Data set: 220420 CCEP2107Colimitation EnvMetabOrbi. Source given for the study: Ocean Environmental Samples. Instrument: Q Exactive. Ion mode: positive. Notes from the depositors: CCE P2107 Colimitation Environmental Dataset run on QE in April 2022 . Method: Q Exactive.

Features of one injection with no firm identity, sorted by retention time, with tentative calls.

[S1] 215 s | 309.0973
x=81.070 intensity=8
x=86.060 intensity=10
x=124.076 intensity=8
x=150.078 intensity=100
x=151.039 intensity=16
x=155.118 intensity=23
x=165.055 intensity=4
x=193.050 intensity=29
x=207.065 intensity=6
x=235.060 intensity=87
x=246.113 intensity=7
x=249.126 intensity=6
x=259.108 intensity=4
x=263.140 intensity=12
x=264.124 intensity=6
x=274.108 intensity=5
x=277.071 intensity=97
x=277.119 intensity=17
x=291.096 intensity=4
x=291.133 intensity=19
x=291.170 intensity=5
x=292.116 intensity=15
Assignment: Ion C15H17O7+, likely [M+H]+ of C15H16O7; structure open. Confidence 0.94.
Assigned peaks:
81.070 C6H9+
151.039 C8H7O3+ (C7H10O4 lost)
165.055 C9H9O3+ (C6H8O4 lost)
193.050 C10H9O4+ (C5H8O3 lost)
207.065 C11H11O4+ (C4H6O3 lost)
235.060 C12H11O5+ (C3H6O2 lost)
277.071 C14H13O6+ (CH4O lost)

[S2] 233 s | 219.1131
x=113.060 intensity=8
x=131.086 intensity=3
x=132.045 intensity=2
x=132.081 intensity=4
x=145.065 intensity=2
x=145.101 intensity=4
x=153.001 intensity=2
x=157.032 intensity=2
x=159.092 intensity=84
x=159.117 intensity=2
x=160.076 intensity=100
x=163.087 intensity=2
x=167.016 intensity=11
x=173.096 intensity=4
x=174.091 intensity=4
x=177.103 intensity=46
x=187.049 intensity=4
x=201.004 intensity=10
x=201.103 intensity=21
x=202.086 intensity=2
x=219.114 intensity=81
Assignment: Tentatively N-Acetylserotonin, CC(=O)NCCc1c[nH]c2ccc(O)cc12 or a related isomer (C12H14N2O2, [M+H]+). Confidence 0.52.
Ranked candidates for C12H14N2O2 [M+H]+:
N-Acetylserotonin, CC(=O)NCCc1c[nH]c2ccc(O)cc12 (0.09)
N-[2-(2-oxo-1,3-dihydroindol-3-yl)ethyl]acetamide, CC(=O)NCCC1C(=O)Nc2ccccc21 (0.09)
1-acetyl-1,2,3,3a,8,8ahexahydropyrrolo[2,3-b]indol-3a-ol, CC(=O)N1CCC2(O)c3ccccc3NC12 (0.04)
not listed (0.78)
Assigned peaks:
113.060 C6H9O2+ (C6H6N2 lost)
132.081 C9H10N+ (C3H5NO2 lost)
145.101 C11H13+ (CH2N2O2 lost)
159.092 C10H11N2+ (C2H4O2 lost)
160.076 C10H10NO+ (C2H5NO lost)
174.091 C11H12NO+ (CH3NO lost)
177.103 C10H13N2O+ (C2H2O lost)
201.103 C12H13N2O+ (H2O lost)
219.114 precursor

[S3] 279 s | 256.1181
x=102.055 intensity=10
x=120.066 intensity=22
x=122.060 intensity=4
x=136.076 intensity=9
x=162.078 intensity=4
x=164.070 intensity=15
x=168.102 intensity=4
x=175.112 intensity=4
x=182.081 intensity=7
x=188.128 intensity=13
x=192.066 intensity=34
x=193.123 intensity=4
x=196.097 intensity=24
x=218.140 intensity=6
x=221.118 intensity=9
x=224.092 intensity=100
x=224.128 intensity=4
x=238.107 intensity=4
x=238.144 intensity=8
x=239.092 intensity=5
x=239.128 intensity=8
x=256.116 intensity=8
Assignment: Probably not a sample metabolite as such: calcium adduct ion, CaC9H23NO3Na+. Confidence 0.58.

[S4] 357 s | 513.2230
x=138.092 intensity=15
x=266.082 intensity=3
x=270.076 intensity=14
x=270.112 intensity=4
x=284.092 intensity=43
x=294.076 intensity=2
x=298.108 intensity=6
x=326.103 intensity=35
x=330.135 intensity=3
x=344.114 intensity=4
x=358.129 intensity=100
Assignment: Candidate ion formulas, none certain: C27H33N2O8+, score 0.74. Under C27H33N2O8+: peaks explained: 358.129 C19H20NO6+, 326.103 C18H16NO5+, 298.108 C17H16NO4+, 284.092 C16H14NO4+, 270.076 C15H12NO4+, 138.092 C8H12NO+. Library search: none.

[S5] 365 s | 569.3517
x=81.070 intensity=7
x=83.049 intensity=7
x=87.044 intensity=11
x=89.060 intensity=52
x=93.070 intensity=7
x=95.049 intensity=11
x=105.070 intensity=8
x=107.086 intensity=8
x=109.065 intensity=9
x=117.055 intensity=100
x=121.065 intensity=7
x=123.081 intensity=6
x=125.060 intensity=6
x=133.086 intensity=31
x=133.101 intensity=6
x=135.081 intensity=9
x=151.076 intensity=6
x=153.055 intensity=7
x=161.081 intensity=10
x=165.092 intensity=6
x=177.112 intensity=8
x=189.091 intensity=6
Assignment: Low-mass fragments fit 165.092 C10H13O2+, 161.081 C7H13O4+, 153.055 C8H9O3+, 151.076 C9H11O2+, 135.081 C9H11O+, 133.101 C10H13+, 133.086 C6H13O3+, 125.060 C7H9O2+, 123.081 C8H11O+, 121.065 C8H9O+, 117.055 C5H9O3+, 109.065 C7H9O+, 107.086 C8H11+, 105.070 C8H9+, 95.049 C6H7O+, 93.070 C7H9+, 89.060 C4H9O2+, 87.044 C4H7O2+, 83.049 C5H7O+, 81.070 C6H9+. Candidate ion formulas, none certain: C27H53O12+, score 0.09. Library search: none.

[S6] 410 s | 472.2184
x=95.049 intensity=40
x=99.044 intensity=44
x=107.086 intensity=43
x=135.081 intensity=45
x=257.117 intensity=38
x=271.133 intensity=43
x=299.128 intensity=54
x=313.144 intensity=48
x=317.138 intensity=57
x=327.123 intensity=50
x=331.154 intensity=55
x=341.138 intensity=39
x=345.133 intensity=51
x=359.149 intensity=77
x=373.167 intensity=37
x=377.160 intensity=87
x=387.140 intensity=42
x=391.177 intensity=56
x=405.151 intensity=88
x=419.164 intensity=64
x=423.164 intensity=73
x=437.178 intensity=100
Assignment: Ion C22H34NO10+, likely [M+NH4]+ of C22H30O10; structure open. Confidence 0.95.
Assigned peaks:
95.049 C6H7O+
99.044 C5H7O2+
107.086 C8H11+
135.081 C9H11O+
257.117 C16H17O3+
313.144 C19H21O4+ (C3H13NO6 lost)
327.123 C19H19O5+ (C3H15NO5 lost)
331.154 C19H23O5+ (C3H11NO5 lost)
341.138 C20H21O5+ (C2H13NO5 lost)
345.133 C19H21O6+ (C3H13NO4 lost)
359.149 C20H23O6+ (C2H11NO4 lost)
377.160 C20H25O7+ (C2H9NO3 lost)

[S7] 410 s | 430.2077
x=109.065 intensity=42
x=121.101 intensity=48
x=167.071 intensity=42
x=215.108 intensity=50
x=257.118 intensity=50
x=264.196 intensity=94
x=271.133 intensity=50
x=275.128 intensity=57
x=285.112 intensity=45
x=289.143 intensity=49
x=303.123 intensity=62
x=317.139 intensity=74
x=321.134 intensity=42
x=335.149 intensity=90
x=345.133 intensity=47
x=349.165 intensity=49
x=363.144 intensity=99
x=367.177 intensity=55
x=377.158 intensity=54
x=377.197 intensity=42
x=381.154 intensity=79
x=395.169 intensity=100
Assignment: Ion formula C20H32NO9+; adduct and structure open. Confidence 1.00.
Assigned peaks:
109.065 C7H9O+
121.101 C9H13+
167.071 C9H11O3+
215.108 C14H15O2+
264.196 C16H26NO2+ (C4H6O7 lost)
271.133 C17H19O3+ (C3H13NO6 lost)
285.112 C17H17O4+ (C3H15NO5 lost)
289.143 C17H21O4+ (C3H11NO5 lost)
303.123 C17H19O5+ (C3H13NO4 lost)
317.139 C18H21O5+ (C2H11NO4 lost)
321.134 C17H21O6+ (C3H11NO3 lost)
335.149 C18H23O6+ (C2H9NO3 lost)
345.133 C19H21O6+ (CH11NO3 lost)
349.165 C19H25O6+ (CH7NO3 lost)
363.144 C19H23O7+ (CH9NO2 lost)
381.154 C19H25O8+ (CH7NO lost)

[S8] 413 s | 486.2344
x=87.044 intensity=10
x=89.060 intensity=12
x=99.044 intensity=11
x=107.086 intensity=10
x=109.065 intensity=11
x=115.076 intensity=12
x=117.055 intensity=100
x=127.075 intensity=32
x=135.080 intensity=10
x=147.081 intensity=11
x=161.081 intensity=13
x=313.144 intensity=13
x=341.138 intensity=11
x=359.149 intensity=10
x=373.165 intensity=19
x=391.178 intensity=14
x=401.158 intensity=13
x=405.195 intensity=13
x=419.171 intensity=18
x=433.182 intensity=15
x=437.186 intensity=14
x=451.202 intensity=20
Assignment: Ion C23H36NO10+, likely [M+NH4]+ of C23H32O10; structure open. A better scan would help confirm this. Confidence 0.92.
Assigned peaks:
87.044 C4H7O2+
89.060 C4H9O2+
99.044 C5H7O2+
107.086 C8H11+
109.065 C7H9O+
115.076 C6H11O2+
117.055 C5H9O3+
127.075 C7H11O2+
135.080 C9H11O+
147.081 C10H11O+
161.081 C7H13O4+
341.138 C20H21O5+ (C3H15NO5 lost)
359.149 C20H23O6+ (C3H13NO4 lost)
373.165 C21H25O6+ (C2H11NO4 lost)
419.171 C22H27O8+ (CH9NO2 lost)

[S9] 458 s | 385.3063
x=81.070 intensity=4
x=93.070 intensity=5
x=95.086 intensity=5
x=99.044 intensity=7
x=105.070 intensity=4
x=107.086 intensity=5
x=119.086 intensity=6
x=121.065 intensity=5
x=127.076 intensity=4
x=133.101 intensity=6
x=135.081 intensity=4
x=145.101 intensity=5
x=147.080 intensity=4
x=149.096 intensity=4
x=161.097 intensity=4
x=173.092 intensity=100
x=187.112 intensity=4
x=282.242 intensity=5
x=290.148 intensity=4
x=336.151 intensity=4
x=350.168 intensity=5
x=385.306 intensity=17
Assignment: Candidate ion formulas, none certain: C21H41N2O4+, score 0.75. The first would be C21H40N2O4 as [M+H]+. Under C21H41N2O4+: main product ions: 187.112 C13H15O+, 173.092 C7H13N2O3+, 149.096 C10H13O+, 147.080 C10H11O+, 145.101 C11H13+, 133.101 C10H13+, 127.076 C7H11O2+, 121.065 C8H9O+, 119.086 C9H11+, 107.086 C8H11+, 105.070 C8H9+, 99.044 C5H7O2+, 95.086 C7H11+, 93.070 C7H9+, 81.070 C6H9+. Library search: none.

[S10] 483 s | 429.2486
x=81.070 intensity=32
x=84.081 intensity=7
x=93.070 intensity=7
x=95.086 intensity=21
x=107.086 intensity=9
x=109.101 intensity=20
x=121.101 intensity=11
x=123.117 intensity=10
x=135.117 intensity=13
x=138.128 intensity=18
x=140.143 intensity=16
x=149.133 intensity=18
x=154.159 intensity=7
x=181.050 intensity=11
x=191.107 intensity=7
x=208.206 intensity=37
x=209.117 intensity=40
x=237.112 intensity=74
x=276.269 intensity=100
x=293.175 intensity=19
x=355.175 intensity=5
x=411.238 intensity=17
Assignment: Best ion formula, uncertain: C22H37O8+. Confidence 0.80.
Assigned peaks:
81.070 C6H9+
93.070 C7H9+
95.086 C7H11+
107.086 C8H11+
109.101 C8H13+
121.101 C9H13+
123.117 C9H15+
135.117 C10H15+
149.133 C11H17+
181.050 C9H9O4+
191.107 C12H15O2+
209.117 C12H17O3+
237.112 C13H17O4+ (C9H20O4 lost)
293.175 C17H25O4+ (C5H12O4 lost)
355.175 C18H27O7+ (C4H10O lost)
411.238 C22H35O7+ (H2O lost)

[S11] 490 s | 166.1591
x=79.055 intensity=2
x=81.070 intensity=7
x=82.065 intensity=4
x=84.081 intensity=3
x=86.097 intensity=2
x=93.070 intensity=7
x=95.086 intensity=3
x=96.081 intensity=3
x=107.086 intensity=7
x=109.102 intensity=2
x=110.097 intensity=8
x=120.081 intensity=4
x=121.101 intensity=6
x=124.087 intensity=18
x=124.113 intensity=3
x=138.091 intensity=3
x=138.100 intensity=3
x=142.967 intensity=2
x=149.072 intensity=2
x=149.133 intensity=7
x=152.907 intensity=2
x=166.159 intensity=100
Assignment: Ion formula C11H20N+; adduct and structure open. May be an in-source fragment. Confidence 0.99.
Assigned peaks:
79.055 C6H7+ (C5H13N lost)
81.070 C6H9+ (C5H11N lost)
82.065 C5H8N+ (C6H12 lost)
84.081 C5H10N+ (C6H10 lost)
86.097 C5H12N+ (C6H8 lost)
93.070 C7H9+ (C4H11N lost)
95.086 C7H11+ (C4H9N lost)
96.081 C6H10N+ (C5H10 lost)
107.086 C8H11+ (C3H9N lost)
109.102 C8H13+ (C3H7N lost)
110.097 C7H12N+ (C4H8 lost)
121.101 C9H13+ (C2H7N lost)
124.113 C8H14N+ (C3H6 lost)
149.133 C11H17+ (NH3 lost)
166.159 precursor

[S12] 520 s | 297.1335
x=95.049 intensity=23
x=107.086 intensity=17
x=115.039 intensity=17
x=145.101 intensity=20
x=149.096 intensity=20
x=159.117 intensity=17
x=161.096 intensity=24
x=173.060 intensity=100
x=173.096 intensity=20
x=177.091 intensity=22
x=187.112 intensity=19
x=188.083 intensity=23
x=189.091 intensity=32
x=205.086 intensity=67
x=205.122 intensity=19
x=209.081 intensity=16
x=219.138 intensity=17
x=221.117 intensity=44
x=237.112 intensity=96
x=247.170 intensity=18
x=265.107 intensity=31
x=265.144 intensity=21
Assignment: Ion C15H21O6+, likely [M+H]+ of C15H20O6; structure open. Confidence 0.88.
Assigned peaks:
95.049 C6H7O+
107.086 C8H11+ (C7H10O6 lost)
115.039 C5H7O3+ (C10H14O3 lost)
145.101 C11H13+ (C4H8O6 lost)
149.096 C10H13O+ (C5H8O5 lost)
159.117 C12H15+ (C3H6O6 lost)
161.096 C11H13O+ (C4H8O5 lost)
173.096 C12H13O+ (C3H8O5 lost)
177.091 C11H13O2+ (C4H8O4 lost)
187.112 C13H15O+ (C2H6O5 lost)
188.083 C12H12O2+•
189.091 C12H13O2+ (C3H8O4 lost)
205.086 C12H13O3+ (C3H8O3 lost)
205.122 C13H17O2+ (C2H4O4 lost)
209.081 C11H13O4+ (C4H8O2 lost)
219.138 C14H19O2+ (CH2O4 lost)
221.117 C13H17O3+ (C2H4O3 lost)
237.112 C13H17O4+ (C2H4O2 lost)
265.107 C14H17O5+ (CH4O lost)

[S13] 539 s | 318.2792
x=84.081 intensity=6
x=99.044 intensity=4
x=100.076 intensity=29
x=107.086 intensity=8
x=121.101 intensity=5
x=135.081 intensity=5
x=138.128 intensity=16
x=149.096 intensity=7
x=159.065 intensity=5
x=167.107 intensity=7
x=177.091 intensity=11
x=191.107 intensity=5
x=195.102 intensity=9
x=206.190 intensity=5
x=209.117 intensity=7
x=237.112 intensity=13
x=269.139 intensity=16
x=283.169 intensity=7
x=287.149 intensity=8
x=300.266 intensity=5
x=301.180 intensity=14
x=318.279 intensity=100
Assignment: Ion formula C21H36NO+; adduct and structure open.

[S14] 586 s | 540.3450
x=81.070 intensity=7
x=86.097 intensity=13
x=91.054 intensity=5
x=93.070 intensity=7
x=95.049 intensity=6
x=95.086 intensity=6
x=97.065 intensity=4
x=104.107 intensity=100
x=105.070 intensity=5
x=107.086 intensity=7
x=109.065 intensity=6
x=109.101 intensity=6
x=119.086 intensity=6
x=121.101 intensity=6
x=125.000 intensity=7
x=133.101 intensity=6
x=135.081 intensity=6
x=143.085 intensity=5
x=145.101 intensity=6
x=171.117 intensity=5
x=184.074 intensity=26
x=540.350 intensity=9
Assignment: Best ion formula, uncertain: C29H51NO6P+. Confidence 0.59.
Assigned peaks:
81.070 C6H9+
86.097 C5H12N+
91.054 C7H7+
93.070 C7H9+
95.049 C6H7O+
95.086 C7H11+
97.065 C6H9O+
104.107 C5H14NO+
105.070 C8H9+
107.086 C8H11+
109.065 C7H9O+
109.101 C8H13+
119.086 C9H11+
121.101 C9H13+
125.000 C2H6O4P+
133.101 C10H13+
135.081 C9H11O+
143.085 C11H11+
145.101 C11H13+
171.117 C13H15+
184.074 C5H15NO4P+
540.350 precursor

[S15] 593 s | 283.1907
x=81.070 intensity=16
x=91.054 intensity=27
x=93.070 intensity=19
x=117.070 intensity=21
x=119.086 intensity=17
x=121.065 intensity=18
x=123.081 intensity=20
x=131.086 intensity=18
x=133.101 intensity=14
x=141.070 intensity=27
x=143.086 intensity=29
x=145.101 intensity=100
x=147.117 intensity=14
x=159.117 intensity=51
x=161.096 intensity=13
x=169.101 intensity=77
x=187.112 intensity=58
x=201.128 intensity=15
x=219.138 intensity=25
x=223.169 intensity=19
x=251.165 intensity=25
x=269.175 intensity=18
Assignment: Ion C16H27O4+, likely [M+H]+ of C16H26O4; structure open. Confidence 0.78.
Assigned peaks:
81.070 C6H9+
91.054 C7H7+ (C9H20O4 lost)
93.070 C7H9+ (C9H18O4 lost)
117.070 C9H9+ (C7H18O4 lost)
119.086 C9H11+ (C7H16O4 lost)
121.065 C8H9O+ (C8H18O3 lost)
123.081 C8H11O+ (C8H16O3 lost)
131.086 C10H11+ (C6H16O4 lost)
133.101 C10H13+ (C6H14O4 lost)
141.070 C11H9+ (C5H18O4 lost)
143.086 C11H11+ (C5H16O4 lost)
145.101 C11H13+ (C5H14O4 lost)
147.117 C11H15+ (C5H12O4 lost)
169.101 C13H13+ (C3H14O4 lost)
187.112 C13H15O+ (C3H12O3 lost)
201.128 C14H17O+ (C2H10O3 lost)
219.138 C14H19O2+ (C2H8O2 lost)
223.169 C14H23O2+ (C2H4O2 lost)
251.165 C15H23O3+ (CH4O lost)
269.175 C15H25O4+ (CH2 lost)

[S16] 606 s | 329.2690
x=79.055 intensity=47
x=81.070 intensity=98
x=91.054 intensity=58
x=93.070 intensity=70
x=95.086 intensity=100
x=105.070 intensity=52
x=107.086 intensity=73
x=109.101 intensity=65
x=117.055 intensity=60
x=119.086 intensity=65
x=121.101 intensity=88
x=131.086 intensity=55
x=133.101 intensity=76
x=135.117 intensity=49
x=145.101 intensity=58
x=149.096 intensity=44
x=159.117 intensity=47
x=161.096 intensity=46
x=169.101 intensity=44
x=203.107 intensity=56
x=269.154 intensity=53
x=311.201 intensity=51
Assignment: Best ion formula, uncertain: C19H37O4+. Confidence 0.59.
Assigned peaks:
79.055 C6H7+
81.070 C6H9+
91.054 C7H7+
93.070 C7H9+
95.086 C7H11+
105.070 C8H9+
107.086 C8H11+
109.101 C8H13+
117.055 C5H9O3+
119.086 C9H11+
121.101 C9H13+
131.086 C10H11+ (C9H26O4 lost)
133.101 C10H13+ (C9H24O4 lost)
135.117 C10H15+ (C9H22O4 lost)
145.101 C11H13+ (C8H24O4 lost)
149.096 C10H13O+ (C9H24O3 lost)
159.117 C12H15+ (C7H22O4 lost)
161.096 C11H13O+ (C8H24O3 lost)

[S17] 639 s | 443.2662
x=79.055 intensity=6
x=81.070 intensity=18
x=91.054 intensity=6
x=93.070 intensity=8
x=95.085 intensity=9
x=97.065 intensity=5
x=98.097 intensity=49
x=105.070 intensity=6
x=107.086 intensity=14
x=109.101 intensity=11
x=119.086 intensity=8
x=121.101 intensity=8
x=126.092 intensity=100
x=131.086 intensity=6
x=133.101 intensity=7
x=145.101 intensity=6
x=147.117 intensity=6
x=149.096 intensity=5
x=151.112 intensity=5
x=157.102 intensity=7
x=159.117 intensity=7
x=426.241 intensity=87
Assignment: Mass differences fit NH3 to 426.241. Low-mass fragments fit 159.117 C12H15+, 157.102 C12H13+, 151.112 C10H15O+, 149.096 C10H13O+, 147.117 C11H15+, 145.101 C11H13+, 133.101 C10H13+, 131.086 C10H11+, 126.092 C7H12NO+, 121.101 C9H13+, 119.086 C9H11+, 109.101 C8H13+, 107.086 C8H11+, 105.070 C8H9+, 98.097 C6H12N+, 95.085 C7H11+, 93.070 C7H9+, 91.054 C7H7+, 81.070 C6H9+, 79.055 C6H7+. Candidate ion formulas, none certain: C27H36N2NaO2+, score 0.12. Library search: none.

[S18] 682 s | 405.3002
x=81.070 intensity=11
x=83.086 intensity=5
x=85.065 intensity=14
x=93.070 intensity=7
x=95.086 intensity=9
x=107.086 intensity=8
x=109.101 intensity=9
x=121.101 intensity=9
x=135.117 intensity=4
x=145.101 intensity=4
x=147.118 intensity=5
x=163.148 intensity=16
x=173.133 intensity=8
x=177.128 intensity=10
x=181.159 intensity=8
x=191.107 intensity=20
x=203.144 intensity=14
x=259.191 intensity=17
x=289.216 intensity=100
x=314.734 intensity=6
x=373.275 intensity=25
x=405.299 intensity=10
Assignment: Ion C25H41O4+, likely [M+H]+ of C25H40O4; structure open. Confidence 0.90.
Assigned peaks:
81.070 C6H9+
83.086 C6H11+
85.065 C5H9O+
93.070 C7H9+
95.086 C7H11+
107.086 C8H11+
109.101 C8H13+
121.101 C9H13+
135.117 C10H15+
145.101 C11H13+
147.118 C11H15+
163.148 C12H19+
173.133 C13H17+
177.128 C12H17O+
181.159 C12H21O+
191.107 C12H15O2+
203.144 C14H19O+
259.191 C14H27O4+ (C11H14 lost)
289.216 C19H29O2+ (C6H12O2 lost)
373.275 C24H37O3+ (CH4O lost)
405.299 precursor

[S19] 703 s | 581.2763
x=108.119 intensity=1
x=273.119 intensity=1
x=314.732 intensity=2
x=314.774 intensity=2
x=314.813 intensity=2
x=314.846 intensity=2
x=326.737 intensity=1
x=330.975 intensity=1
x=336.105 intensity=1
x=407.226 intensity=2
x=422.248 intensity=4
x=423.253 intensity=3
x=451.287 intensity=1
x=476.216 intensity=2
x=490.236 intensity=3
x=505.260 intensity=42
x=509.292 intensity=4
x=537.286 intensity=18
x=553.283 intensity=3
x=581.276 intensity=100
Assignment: Ion C34H37N4O5+, likely [M+H]+ of C34H36N4O5; structure open. Confidence 0.86.
Ranked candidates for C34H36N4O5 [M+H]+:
C=CC1=C(C)c2cc3nc(c4c5[nH]c(cc6[nH]c(cc1n2)C(C)C6CC)c(C)c5C(=O)OC4=O)C(CCC(=O)OC)C3C (0.41)
C=Cc1c2[nH]c(c1C)C=C1NC(=C3c4[nH]c(c(C)c4C(=O)C3C(=O)O)C=c3[nH]c(c(C)c3CC)=C2)C(CCC(=O)O)C1C (0.08)
not listed (0.51)
Assigned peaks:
422.248 C30H32NO+ (C4H5N3O4 lost)
505.260 C32H33N4O2+ (C2H4O3 lost)
509.292 C32H37N4O2+ (C2O3 lost)
537.286 C33H37N4O3+ (CO2 lost)
581.276 precursor
